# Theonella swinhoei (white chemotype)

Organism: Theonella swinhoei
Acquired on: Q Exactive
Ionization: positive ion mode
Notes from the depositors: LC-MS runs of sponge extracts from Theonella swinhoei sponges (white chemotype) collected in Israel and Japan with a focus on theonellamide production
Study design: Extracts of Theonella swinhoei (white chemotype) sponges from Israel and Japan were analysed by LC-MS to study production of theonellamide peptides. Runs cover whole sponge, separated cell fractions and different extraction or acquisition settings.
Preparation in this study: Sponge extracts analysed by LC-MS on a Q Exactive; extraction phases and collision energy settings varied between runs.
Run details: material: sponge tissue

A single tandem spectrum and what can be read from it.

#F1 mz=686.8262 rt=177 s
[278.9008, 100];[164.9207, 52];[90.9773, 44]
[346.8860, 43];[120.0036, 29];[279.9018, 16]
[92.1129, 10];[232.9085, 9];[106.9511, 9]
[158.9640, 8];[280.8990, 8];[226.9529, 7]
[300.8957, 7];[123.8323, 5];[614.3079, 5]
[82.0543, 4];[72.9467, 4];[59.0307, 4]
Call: Reads as inorganic or metal-containing ion.
